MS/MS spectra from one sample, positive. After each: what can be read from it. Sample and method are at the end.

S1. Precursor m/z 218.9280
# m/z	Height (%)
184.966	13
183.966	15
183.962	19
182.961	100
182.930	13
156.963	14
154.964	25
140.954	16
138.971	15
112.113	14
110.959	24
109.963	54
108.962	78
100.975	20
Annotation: Mass differences fit SO3 to 138.971. RT 33 s. Collision energy 15.

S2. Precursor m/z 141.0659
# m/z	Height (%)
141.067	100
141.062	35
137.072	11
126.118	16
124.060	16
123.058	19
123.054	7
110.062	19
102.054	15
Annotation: Ion formula probably C6H9N2O2+. RT 44 s. Collision energy 15.

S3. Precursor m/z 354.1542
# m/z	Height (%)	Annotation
354.154	14	C17H24NO7+ (precursor)
201.100	1
178.086	2
159.092	2
153.022	5
152.042	8
151.039	100	C8H7O3+
144.102	2
124.047	1
123.044	14	C7H7O2+
108.021	3
Annotation: Ion formula probably C17H24NO7+. RT 120 s. Collision energy 15.

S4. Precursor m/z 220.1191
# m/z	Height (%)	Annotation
220.119	34	C10H14N5O+ (precursor)
192.103	14
180.985	7
162.078	12	C7H8N5+
160.063	19
159.066	9	C8H7N4+
149.071	10	C8H9N2O+
149.065	8
148.061	100	C6H6N5+
146.062	7
136.062	24	C5H6N5+
119.035	16	C5H3N4+
118.923	11
108.997	9
Annotation: C10H14N5O+; most likely C10H13N5O as [M+H]+. No structure assigned. RT 64 s. Collision energy 15.
Structure candidates for C10H13N5O [M+H]+, most likely first: Zeatin, CC(=CCNc1nc[nH]c2ncnc1-2)CO, p=0.25; other, p=0.75

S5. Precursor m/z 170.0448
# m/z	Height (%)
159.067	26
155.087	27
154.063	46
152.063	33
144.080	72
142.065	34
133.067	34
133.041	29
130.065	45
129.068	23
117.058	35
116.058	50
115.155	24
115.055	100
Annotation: Ion formula probably C7H8NO4+. This scan alone may not settle the call. Much of the strong signal is not assigned to this ion. RT 155 s. Collision energy 15.

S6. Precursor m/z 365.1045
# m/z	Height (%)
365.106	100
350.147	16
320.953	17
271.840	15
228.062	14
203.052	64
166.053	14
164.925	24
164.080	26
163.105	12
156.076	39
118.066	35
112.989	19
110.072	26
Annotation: Mass differences fit C6H10O5 to 203.052. Low-mass fragments fit 118.066 C8H8N+. RT 45 s. Collision energy 15.

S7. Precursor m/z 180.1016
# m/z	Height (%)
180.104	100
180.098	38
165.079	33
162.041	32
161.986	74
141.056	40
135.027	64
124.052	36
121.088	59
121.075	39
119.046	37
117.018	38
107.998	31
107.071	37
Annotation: Ion formula probably C10H14NO2+. Much of the strong signal is not assigned to this ion. The spectrum may be mixed. RT 65 s. Collision energy 15.

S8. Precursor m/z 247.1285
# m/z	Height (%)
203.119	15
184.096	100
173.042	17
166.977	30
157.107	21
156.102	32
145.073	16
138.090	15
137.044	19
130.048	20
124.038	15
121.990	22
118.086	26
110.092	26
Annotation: Ion formula probably C10H19N2O5+. RT 61 s. Collision energy 15.

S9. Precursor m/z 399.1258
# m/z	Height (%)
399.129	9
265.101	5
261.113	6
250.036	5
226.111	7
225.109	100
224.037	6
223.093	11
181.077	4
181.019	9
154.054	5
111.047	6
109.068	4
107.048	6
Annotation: The ion is C17H20N4NaO6+. Another ion of the same compound would help confirm this. RT 133 s. Collision energy 15.

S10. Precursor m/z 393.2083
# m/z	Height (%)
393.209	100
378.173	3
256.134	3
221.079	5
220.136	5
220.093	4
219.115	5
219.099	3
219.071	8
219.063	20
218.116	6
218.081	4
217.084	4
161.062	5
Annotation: Ion formula probably C16H34NaO9+. Another ion of the same compound would help confirm this. RT 132 s. Collision energy 15.

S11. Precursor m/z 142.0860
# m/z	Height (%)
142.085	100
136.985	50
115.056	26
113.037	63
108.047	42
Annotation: Ion formula probably C7H12NO2+. Much of the strong signal is not assigned to this ion. RT 57 s. Collision energy 15.

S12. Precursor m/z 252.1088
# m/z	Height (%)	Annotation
240.078	10
223.016	12
196.119	16
195.113	100
194.129	17
192.048	12
174.020	11
167.116	12
166.095	11
150.094	10
149.045	14	C6H5N4O+
134.061	32	C8H8NO+
125.070	16
125.048	11
Annotation: Ion formula probably C10H14N5O3+. The call may need more than this one scan. The spectrum may be mixed. RT 98 s. Collision energy 15.
Structure candidates for C10H13N5O3 [M+H]+, most likely first: Deoxyadenosine, Nc1ncnc2c1ncn2C1CC(O)C(CO)O1, p=0.14; 5'-deoxyadenosine, CC1OC(n2cnc3c(N)ncnc32)C(O)C1O, p=0.07; cordycepin, Nc1ncnc2c1ncn2C1OC(CO)CC1O, p=0.06; other, p=0.73

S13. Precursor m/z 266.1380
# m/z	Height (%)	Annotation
147.077	2
137.079	2
136.076	10	C8H10NO+
132.054	1
131.053	9
130.050	100	C5H8NO3+
129.066	6
102.055	2
Annotation: Ion formula probably C14H20NO4+. This scan alone may not settle the call. RT 135 s. Collision energy 15.

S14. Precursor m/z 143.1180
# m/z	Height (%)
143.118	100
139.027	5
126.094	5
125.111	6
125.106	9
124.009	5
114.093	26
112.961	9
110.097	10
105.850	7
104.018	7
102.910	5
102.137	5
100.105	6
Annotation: The ion is C7H15N2O+. RT 46 s. Collision energy 15.

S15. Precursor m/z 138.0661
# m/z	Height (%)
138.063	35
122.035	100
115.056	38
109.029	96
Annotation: The ion is C6H8N3O+. This scan alone may not settle the call. RT 130 s. Collision energy 15.

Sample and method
Acquired on: Waters SYNAPT G2-S
